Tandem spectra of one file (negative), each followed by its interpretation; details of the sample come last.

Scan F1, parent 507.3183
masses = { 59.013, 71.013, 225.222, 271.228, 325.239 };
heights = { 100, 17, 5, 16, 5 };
Ranked ion formulas (unconfirmed): C26H43N4O6- 0.12. Energy setting: 27.5.

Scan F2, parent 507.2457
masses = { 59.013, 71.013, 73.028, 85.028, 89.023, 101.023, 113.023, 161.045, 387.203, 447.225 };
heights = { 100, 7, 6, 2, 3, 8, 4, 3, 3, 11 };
Precursor loses C2H4O2 to 447.225. Ranked ion formulas (unconfirmed): C24H35N4O8- 0.13. Energy setting: 27.5.

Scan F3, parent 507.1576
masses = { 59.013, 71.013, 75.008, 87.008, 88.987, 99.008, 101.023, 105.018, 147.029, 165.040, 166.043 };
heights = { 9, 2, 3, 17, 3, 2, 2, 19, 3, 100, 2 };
Ranked ion formulas (unconfirmed): C18H27N4O13- 0.16. Energy setting: 27.5.

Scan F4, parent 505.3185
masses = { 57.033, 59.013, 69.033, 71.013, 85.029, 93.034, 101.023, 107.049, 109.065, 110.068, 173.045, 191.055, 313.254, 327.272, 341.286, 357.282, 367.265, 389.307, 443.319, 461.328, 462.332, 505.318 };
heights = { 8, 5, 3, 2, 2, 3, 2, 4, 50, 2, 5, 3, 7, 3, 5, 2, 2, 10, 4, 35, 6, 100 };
Precursor loses CO2 to 461.328. Ranked ion formulas (unconfirmed): C30H41N4O3- 0.11. Energy setting: 27.5.

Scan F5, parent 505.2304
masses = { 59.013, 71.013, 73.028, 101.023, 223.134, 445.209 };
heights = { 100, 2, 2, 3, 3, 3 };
Ranked ion formulas (unconfirmed): C24H33N4O8- 0.13. Energy setting: 27.5.

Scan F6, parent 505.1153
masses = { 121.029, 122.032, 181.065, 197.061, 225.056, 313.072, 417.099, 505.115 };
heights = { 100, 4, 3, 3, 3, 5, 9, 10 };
Ranked ion formulas (unconfirmed): C23H20F3N4O4S- 0.20. Energy setting: 27.5.

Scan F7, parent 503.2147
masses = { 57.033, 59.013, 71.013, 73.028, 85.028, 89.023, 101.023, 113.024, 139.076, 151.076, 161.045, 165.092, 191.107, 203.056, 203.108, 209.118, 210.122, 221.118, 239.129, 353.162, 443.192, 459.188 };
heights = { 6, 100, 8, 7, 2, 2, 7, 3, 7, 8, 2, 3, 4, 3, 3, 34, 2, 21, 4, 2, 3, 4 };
Ranked ion formulas (unconfirmed): C24H31N4O8- 0.15. Energy setting: 27.5.

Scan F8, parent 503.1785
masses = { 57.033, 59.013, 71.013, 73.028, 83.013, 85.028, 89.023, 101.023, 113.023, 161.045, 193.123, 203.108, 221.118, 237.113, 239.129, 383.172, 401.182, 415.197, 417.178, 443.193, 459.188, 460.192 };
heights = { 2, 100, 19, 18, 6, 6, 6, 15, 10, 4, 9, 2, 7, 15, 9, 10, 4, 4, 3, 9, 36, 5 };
Ranked ion formulas (unconfirmed): C23H27N4O9- 0.17. Energy setting: 27.5.

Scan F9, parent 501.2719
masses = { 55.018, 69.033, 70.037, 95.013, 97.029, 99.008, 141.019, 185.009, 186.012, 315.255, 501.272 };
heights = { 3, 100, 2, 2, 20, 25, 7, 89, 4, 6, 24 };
Ranked ion formulas (unconfirmed): C26H37N4O6- 0.18. Energy setting: 27.5.

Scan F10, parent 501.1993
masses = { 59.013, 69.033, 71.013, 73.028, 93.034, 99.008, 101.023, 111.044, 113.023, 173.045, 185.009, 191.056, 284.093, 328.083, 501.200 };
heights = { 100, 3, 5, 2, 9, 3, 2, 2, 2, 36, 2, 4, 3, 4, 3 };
Best ion formula, uncertain: C23H33O12-. Energy setting: 27.5.

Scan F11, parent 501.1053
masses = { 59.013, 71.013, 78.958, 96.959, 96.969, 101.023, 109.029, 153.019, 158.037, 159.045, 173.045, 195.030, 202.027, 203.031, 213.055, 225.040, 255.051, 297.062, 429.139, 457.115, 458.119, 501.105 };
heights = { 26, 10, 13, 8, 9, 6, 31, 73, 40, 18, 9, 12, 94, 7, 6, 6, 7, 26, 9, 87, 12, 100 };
Ranked ion formulas (unconfirmed): C25H17N4O8- 0.18. Energy setting: 27.5.

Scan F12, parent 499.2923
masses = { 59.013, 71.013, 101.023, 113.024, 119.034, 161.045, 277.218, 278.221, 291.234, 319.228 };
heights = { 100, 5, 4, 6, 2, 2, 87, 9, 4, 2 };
Ranked ion formulas (unconfirmed): C27H39N4O5- 0.10. Energy setting: 27.5.

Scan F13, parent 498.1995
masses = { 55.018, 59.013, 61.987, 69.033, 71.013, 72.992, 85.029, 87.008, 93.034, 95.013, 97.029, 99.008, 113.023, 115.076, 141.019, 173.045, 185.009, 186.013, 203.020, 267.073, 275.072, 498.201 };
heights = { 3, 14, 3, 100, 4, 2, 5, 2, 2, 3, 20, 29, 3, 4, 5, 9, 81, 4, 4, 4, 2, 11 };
Unassigned. Energy setting: 27.5.

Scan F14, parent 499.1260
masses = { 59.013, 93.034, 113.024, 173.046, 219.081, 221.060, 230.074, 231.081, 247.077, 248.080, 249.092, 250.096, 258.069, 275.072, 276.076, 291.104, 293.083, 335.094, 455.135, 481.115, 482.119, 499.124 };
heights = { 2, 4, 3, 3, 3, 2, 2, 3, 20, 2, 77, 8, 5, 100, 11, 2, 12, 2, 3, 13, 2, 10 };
Precursor loses H2O to 481.115. Ranked ion formulas (unconfirmed): C26H19N4O7- 0.42. Energy setting: 27.5.

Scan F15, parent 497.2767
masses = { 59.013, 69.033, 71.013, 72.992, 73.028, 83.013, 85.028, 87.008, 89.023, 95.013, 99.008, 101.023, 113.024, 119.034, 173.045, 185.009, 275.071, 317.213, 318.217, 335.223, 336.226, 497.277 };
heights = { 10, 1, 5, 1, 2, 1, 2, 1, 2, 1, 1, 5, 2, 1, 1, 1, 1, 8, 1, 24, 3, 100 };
Precursor loses C6H10O5 to 335.223, C6H12O6 to 317.213. Ranked ion formulas (unconfirmed): C27H37N4O5- 0.11. Energy setting: 27.5.

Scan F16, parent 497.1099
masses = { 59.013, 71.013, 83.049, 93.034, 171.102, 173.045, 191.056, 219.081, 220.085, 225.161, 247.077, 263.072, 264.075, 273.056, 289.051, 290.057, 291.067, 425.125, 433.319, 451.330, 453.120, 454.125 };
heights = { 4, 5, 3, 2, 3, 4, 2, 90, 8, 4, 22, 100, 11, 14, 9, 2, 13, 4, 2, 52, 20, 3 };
Ion C25H21O11-, likely [M-H]- of C25H22O11; structure open. Confidence 0.79. Energy setting: 27.5.
Candidates for C25H22O11 [M-H]-, with the chance of each: 0.30 Elenoside, O=C1OCc2c1cc1ccc(O)c(OC3OC(CO)C(O)C(O)C3O)c1c2-c1ccc2c(c1)OCO2 | 0.14 O=C1OC(C(=O)O)c2cc(O)c(OC3OC(CO)C(O)C(O)C3O)c3c(-c4ccccc4)ccc1c23 | 0.03 O=C1OC(C(=O)OC2OC(CO)C(O)C(O)C2O)c2cc(O)c(O)c3c(-c4ccccc4)ccc1c23 (in silico) | 0.53 none of these
Fragment ions: 219.081 C16H11O- | 247.077 C17H11O2- | 263.072 C17H11O3- | 291.067 C18H11O4- | 425.125 C23H21O8- (C2O3 lost) | 453.120 C24H21O9- (CO2 lost)

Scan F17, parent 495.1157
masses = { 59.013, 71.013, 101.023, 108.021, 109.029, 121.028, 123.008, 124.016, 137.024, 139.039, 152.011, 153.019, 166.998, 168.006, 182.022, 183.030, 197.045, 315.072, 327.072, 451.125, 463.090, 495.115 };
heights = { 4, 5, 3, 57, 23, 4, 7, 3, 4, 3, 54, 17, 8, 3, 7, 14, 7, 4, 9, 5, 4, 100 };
Fragments with one fitting formula: 108.021 C4H2N3O-. Ranked ion formulas (unconfirmed): C23H19N4O9- 0.14. Energy setting: 27.5.

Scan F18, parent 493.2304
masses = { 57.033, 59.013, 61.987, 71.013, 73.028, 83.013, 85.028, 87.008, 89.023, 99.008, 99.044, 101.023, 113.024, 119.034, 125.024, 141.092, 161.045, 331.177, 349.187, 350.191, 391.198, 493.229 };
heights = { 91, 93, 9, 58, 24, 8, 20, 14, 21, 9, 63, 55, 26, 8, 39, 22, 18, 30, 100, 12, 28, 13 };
Precursor loses C6H10O5 to 331.177. Ranked ion formulas (unconfirmed): C23H33N4O8- 0.13. Energy setting: 27.5.

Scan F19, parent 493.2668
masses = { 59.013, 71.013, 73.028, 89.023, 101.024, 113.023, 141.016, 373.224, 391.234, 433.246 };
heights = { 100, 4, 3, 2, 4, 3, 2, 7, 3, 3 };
Ranked ion formulas (unconfirmed): C24H37N4O7- 0.13. Energy setting: 27.5.

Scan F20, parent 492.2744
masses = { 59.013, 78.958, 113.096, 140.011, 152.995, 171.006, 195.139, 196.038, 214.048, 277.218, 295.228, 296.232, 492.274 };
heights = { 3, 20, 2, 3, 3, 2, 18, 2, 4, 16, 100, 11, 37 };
Tentatively the lipid LPE 18:2;O (C23H44NO8P, [M-H]-). Confidence 0.91. Energy setting: 27.5.
Fragment ions: 195.139 C12H19O2- | 214.048 C5H13NO6P- | 277.218 C18H29O2- | 295.228 C18H31O3- (C5H12NO5P lost) | 492.274 C23H43NO8P- precursor

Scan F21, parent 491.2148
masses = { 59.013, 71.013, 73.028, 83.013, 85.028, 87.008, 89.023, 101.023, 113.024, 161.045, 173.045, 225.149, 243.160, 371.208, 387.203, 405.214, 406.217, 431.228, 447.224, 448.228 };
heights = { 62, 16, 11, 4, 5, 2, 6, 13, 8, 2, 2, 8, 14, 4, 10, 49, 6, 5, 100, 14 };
Ranked ion formulas (unconfirmed): C23H31N4O8- 0.16. Energy setting: 27.5.

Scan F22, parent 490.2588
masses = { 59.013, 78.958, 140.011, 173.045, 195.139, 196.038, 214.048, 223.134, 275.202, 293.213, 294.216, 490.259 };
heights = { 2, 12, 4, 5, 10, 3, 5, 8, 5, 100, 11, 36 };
Tentatively the lipid LPE 18:3;O (C23H42NO8P, [M-H]-). Confidence 0.89. Energy setting: 27.5.
Fragment ions: 140.011 C2H7NO4P- | 173.045 C7H9O5- | 195.139 C12H19O2- | 214.048 C5H13NO6P- | 223.134 C13H19O3- | 275.202 C18H27O2- | 293.213 C18H29O3- (C5H12NO5P lost) | 490.259 C23H41NO8P- precursor

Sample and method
Study organism: Musa balbisiana
Instrument: Q Exactive
Dataset: Reference metabolome of Musa balbisiana, several tissues, redundant spectra removed
